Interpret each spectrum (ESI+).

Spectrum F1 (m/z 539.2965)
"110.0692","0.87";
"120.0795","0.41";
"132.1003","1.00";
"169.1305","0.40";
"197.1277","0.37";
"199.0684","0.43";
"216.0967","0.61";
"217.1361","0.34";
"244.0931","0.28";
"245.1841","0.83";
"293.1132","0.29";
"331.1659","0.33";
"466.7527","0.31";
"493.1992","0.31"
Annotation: Ion formula probably C26H41N4O8+. What was isolated is the M+2 isotope of that ion. Estimated probability 0.60. It comes off at 3.7 min.

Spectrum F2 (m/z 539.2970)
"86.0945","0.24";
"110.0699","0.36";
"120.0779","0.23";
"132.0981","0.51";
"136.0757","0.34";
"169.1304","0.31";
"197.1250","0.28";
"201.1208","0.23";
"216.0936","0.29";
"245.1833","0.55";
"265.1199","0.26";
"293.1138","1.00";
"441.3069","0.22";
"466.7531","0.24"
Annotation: Ion formula probably C26H41N4O8+. What was isolated is the M+2 isotope of that ion. Estimated probability 0.59. It comes off at 3.8 min.

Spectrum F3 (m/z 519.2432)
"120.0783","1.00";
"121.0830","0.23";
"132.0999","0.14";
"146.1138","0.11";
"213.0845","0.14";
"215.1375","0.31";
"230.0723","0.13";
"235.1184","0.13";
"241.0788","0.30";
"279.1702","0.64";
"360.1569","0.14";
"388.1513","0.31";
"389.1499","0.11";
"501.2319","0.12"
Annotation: Ion formula probably C25H35N4O8+. Estimated probability 0.85. It comes off at 4.0 min.
Annotated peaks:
501.2319 C25H33N4O7+
388.1513 C24H22NO4+
360.1569 C23H22NO3+
279.1702 C18H21N3+•
235.1184 C11H15N4O2+
215.1375 C10H19N2O3+
213.0845 C9H13N2O4+
Possible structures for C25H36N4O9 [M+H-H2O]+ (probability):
15% CCC(C)C(NC(=O)C(CCC(=O)O)NC(=O)C(CCC(=O)O)NC(=O)C(N)Cc1ccccc1)C(=O)O
85% not listed

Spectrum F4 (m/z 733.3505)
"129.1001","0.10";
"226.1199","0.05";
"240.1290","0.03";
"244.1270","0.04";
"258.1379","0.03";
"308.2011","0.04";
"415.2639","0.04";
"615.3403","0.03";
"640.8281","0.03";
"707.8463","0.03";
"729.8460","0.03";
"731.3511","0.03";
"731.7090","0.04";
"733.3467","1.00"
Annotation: The ion is C36H50N6NaO9+. Another ion of the same compound would help confirm this. It comes off at 4.0 min.

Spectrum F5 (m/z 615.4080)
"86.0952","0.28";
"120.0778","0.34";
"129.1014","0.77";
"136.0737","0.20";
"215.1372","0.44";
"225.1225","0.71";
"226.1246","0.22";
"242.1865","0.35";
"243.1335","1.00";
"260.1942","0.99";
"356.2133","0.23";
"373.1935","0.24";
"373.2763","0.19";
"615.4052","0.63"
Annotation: C29H55N6O8+; most likely C29H54N6O8 as [M+H]+. No structure assigned. Estimated probability 0.88. It comes off at 4.1 min.
Annotated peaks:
615.4052 C29H55N6O8+ precursor
373.2763 C18H37N4O4+
373.1935 C17H29N2O7+
260.1942 C12H26N3O3+
225.1225 C11H17N2O3+
215.1372 C10H19N2O3+
136.0737 C6H8N4+•
129.1014 C6H13N2O+
86.0952 C5H12N+

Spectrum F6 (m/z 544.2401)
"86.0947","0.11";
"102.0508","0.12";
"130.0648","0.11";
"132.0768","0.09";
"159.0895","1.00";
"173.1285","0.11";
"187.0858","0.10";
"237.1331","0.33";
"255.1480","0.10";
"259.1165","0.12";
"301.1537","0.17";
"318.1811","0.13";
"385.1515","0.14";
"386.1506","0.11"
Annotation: Ion formula probably C26H34N5O8+. A better scan would help confirm this. It comes off at 4.1 min.

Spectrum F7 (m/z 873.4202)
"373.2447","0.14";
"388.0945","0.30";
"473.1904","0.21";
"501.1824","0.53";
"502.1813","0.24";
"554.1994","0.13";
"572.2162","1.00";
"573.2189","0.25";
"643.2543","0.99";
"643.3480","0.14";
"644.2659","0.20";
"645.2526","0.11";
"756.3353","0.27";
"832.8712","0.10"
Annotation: Ion formula probably C46H61N6O9S+. Estimated probability 0.59. It comes off at 4.3 min.
Annotated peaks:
756.3353 C41H50N5O7S+
643.2543 C35H39N4O6S+
554.1994 C30H28N5O6+
Possible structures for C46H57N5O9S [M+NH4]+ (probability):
38% CCCC1NC(=O)C(NC(=O)C(NC(=O)OC(C)(C)C)C(C)(C)C)c2ccc(Oc3cc(-c4ccccc4)nc4cc(OC)ccc34)c(c2)C=CCCCCS(=O)(=O)NC1=O
62% not listed

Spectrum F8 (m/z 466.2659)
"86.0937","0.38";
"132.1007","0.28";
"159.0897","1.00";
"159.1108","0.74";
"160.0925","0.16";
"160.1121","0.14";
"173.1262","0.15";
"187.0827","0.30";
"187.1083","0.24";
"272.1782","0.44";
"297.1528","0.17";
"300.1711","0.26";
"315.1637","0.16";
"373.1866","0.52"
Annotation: Small ions: 159.0897 C10H11N2+. Often a marker: 159.0897 (tryptophan immonium); isomers are possible. It comes off at 4.4 min.

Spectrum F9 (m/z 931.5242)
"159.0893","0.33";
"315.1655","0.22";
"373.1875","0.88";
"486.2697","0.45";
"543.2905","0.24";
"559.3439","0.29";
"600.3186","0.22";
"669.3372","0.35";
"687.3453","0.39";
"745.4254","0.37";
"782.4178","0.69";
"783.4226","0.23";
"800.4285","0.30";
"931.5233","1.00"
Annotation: Tentatively CC(C)CC(NC(=O)C(CC(C)C)NC(=O)C(CO)NC(=O)CNC(=O)CNC(=O)C(CC(C)C)NC(=O)C(Cc1c[nH]c2ccccc12)NC(=O)C(NC(=O)C(N)CO)C(C)C)C(=O)O or a related isomer (C44H70N10O12, [M+H]+). Likely class: Polypeptides. Estimated probability 0.51. It comes off at 4.4 min.

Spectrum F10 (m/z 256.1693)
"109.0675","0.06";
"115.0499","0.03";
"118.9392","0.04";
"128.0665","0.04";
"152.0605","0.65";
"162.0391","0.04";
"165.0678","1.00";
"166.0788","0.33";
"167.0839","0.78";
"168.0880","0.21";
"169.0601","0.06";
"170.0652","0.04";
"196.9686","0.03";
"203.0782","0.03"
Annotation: Ranked ion formulas (unconfirmed): C17H22NO+ 0.71. If right, neutral C17H21NO, [M+H]+. It comes off at 4.4 min.

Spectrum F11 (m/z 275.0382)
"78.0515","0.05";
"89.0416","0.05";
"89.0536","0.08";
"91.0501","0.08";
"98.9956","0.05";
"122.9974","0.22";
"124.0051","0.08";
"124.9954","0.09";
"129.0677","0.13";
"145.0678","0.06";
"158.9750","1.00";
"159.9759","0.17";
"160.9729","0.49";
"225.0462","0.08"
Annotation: Ion formula probably C16H13Cl2+. A better scan would help confirm this. Estimated probability 0.79. It comes off at 4.8 min.
Annotated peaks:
225.0462 C15H10Cl+
158.9750 C7H5Cl2+

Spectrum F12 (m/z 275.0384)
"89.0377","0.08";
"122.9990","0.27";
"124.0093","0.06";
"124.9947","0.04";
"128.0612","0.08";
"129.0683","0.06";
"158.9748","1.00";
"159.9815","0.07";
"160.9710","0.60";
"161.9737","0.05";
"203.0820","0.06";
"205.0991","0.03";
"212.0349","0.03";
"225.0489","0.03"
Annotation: Ion formula probably C16H13Cl2+. Estimated probability 0.65. It comes off at 4.8 min.
Annotated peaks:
158.9748 C7H5Cl2+
129.0683 C10H9+
122.9990 C7H4Cl+
89.0377 C7H5+

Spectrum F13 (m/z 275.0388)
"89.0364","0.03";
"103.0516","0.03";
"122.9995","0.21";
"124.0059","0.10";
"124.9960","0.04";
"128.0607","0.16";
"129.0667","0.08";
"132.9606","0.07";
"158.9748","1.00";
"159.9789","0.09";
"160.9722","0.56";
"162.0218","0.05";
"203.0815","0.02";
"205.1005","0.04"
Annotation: Ion formula probably C16H13Cl2+. Estimated probability 0.65. It comes off at 4.9 min.
Annotated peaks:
205.1005 C16H13+
158.9748 C7H5Cl2+
132.9606 C5H3Cl2+
128.0607 C10H8+•
122.9995 C7H4Cl+

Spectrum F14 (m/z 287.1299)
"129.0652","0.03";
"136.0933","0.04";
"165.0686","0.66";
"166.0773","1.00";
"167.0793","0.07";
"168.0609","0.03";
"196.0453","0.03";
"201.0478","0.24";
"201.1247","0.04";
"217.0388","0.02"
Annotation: Likely 1-[(4-Chlorophenyl)phenylmethyl]piperazine, Clc1ccc(C(c2ccccc2)N2CCNCC2)cc1 (C17H19ClN2, [M+H]+). Likely class: Benzene and substituted derivatives. Estimated probability 0.85. It comes off at 4.9 min.
Annotated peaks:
166.0773 C13H10+•
165.0686 C13H9+
Possible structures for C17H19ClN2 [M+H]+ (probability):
85% 1-[(4-Chlorophenyl)phenylmethyl]piperazine, Clc1ccc(C(c2ccccc2)N2CCNCC2)cc1
15% not listed

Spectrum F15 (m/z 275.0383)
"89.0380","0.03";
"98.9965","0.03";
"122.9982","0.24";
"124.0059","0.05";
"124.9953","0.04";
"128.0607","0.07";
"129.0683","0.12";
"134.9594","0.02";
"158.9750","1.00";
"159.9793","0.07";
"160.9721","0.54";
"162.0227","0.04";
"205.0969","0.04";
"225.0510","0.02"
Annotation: Ion formula probably C16H13Cl2+. Estimated probability 0.65. It comes off at 4.9 min.
Annotated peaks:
158.9750 C7H5Cl2+
129.0683 C10H9+
122.9982 C7H4Cl+

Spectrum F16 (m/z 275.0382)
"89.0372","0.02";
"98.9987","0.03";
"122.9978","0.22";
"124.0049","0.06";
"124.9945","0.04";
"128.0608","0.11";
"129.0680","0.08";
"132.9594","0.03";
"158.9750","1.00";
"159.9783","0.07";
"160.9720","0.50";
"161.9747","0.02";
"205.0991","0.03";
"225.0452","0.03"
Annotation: Ion formula probably C16H13Cl2+. Estimated probability 0.65. It comes off at 5.0 min.
Annotated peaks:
158.9750 C7H5Cl2+
129.0680 C10H9+
128.0608 C10H8+•
122.9978 C7H4Cl+

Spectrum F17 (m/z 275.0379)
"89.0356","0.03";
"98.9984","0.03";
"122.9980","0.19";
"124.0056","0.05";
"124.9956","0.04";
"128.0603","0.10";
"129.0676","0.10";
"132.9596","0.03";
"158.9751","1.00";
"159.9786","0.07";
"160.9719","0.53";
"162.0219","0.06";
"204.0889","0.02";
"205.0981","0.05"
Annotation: Ion formula probably C16H13Cl2+. Estimated probability 0.65. It comes off at 5.0 min.
Annotated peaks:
158.9751 C7H5Cl2+
128.0603 C10H8+•
122.9980 C7H4Cl+

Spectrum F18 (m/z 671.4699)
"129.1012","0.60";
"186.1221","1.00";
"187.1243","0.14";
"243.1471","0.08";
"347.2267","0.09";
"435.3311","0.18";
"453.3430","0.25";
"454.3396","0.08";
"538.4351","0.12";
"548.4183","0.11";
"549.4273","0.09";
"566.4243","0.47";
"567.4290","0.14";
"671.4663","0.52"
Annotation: C33H63N6O8+; most likely C33H62N6O8 as [M+H]+. No structure assigned. Estimated probability 0.79. It comes off at 5.9 min.
Annotated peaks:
671.4663 C33H63N6O8+ precursor
566.4243 C30H56N5O5+
549.4273 C26H57N6O6+
347.2267 C15H31N4O5+
243.1471 C15H19N2O+
186.1221 C8H16N3O2+
129.1012 C6H13N2O+

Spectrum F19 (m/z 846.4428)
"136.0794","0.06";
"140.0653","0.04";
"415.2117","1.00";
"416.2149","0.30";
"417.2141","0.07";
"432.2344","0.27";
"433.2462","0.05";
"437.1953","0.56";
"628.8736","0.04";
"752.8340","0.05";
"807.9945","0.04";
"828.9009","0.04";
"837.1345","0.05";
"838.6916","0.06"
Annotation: Ion formula probably C48H64NO12+. Another ion of the same compound would help confirm this. Estimated probability 0.69. It comes off at 6.0 min.
Annotated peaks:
432.2344 C24H34NO6+
415.2117 C27H29NO3+•

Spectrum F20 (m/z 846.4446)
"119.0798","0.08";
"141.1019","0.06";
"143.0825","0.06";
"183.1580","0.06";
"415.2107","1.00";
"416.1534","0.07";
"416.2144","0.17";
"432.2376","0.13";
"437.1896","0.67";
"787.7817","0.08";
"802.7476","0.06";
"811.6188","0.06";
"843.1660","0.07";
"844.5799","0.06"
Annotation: Ion formula probably C48H64NO12+. Another ion of the same compound would help confirm this. Estimated probability 0.70. It comes off at 6.0 min.
Annotated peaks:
432.2376 C24H34NO6+
416.1534 C18H26NO10+

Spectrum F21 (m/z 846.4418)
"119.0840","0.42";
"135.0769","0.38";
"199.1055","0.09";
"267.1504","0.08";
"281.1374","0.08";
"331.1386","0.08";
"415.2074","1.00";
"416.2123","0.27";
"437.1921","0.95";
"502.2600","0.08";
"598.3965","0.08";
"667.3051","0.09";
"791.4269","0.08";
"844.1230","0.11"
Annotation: Tentatively Austinoneol, C=C1C2(C)CC3=C(C)C4(C=CC(=O)OC4(C)C)CCC3(C)C1(C(=O)OC)C(=O)C2O or a related isomer (C24H30O6, [2M+NH4]+). Another ion of the same compound would help confirm this. Estimated probability 0.51. It comes off at 6.0 min.
Annotated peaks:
791.4269 C46H63O11+
667.3051 C37H47O11+
502.2600 C24H40NO10+
437.1921 C26H29O6+
415.2074 C24H31O6+
281.1374 C15H21O5+
119.0840 C9H11+

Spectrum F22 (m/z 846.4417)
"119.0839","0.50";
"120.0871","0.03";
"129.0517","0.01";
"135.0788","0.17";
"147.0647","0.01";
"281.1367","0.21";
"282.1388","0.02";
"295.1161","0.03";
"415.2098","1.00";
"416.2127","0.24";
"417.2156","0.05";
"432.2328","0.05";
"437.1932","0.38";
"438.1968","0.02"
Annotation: Ion formula probably C48H64NO12+. Another ion of the same compound would help confirm this. Estimated probability 0.71. It comes off at 6.1 min.
Annotated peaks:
437.1932 C26H29O6+
415.2098 C24H31O6+
281.1367 C15H21O5+
135.0788 C9H11O+
119.0839 C9H11+

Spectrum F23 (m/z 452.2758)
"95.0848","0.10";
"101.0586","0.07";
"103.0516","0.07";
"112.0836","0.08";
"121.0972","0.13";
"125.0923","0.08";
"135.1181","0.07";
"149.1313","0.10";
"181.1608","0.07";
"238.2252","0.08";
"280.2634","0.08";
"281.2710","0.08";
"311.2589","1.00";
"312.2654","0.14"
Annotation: The ion is C21H43NO7P+. It comes off at 6.1 min.

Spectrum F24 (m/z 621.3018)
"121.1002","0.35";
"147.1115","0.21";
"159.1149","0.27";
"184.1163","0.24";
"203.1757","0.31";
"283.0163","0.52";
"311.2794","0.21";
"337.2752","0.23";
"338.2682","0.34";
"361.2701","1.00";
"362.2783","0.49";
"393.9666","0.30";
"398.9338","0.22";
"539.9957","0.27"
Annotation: The ion is C29H50O12P+. A better scan would help confirm this. It comes off at 6.2 min.

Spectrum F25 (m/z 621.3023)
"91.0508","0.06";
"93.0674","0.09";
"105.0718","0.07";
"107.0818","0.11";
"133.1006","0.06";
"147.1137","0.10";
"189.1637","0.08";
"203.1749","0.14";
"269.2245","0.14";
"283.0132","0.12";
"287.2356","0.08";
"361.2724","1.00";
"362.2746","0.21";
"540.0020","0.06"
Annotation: Ion formula probably C34H46NaO9+. Estimated probability 0.60. It comes off at 6.2 min.
Annotated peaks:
361.2724 C23H37O3+
287.2356 C20H31O+
269.2245 C20H29+
133.1006 C10H13+

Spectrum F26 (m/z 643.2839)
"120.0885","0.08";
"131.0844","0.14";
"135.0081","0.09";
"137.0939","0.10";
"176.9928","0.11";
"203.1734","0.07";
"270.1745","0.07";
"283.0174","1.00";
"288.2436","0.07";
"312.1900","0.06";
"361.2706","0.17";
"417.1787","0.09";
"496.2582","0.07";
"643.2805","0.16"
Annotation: Likely the lipid LPI 20:4 (C29H49O12P, [M+Na]+). Estimated probability 0.75. It comes off at 6.2 min.
Annotated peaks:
643.2805 C29H49NaO12P+ precursor
417.1787 C21H31NaO5P+
283.0174 C6H13NaO9P+
131.0844 C10H11+

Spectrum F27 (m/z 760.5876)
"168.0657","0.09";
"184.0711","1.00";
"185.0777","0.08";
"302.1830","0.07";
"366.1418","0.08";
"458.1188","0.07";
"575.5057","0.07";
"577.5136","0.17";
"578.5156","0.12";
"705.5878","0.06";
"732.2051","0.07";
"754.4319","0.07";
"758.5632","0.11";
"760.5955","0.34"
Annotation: Tentatively the lipid PC 34:1 (C42H82NO8P, [M+H]+). A better scan would help confirm this. Estimated probability 0.66. It comes off at 6.4 min.
Annotated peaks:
577.5136 C37H69O4+

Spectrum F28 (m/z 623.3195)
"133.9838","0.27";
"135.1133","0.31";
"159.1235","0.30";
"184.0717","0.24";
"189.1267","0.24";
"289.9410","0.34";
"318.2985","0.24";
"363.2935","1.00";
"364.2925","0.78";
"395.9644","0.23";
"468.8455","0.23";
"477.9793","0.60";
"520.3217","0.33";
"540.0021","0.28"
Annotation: Ion formula probably C29H52O12P+. A better scan would help confirm this. It comes off at 6.4 min.

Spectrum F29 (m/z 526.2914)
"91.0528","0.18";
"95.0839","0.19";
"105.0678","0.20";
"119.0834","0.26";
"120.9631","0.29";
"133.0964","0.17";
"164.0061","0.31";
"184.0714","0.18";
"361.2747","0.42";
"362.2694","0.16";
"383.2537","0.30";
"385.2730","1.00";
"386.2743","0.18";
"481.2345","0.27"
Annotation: Ion formula probably C27H45NO7P+. Likely class: Glycerophospholipids. Estimated probability 0.83. It comes off at 6.4 min.
Annotated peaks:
385.2730 C25H37O3+
361.2747 C26H35N+•
95.0839 C7H11+
91.0528 C7H7+

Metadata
Sample origin: Homo sapiens
Mass spectrometer: maXis
Method: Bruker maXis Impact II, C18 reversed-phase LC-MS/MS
Extract: ethyl acetate and methanol
Material: sputum
Clinical group: cystic fibrosis
Project: Longitudinal CF Sputum Samples
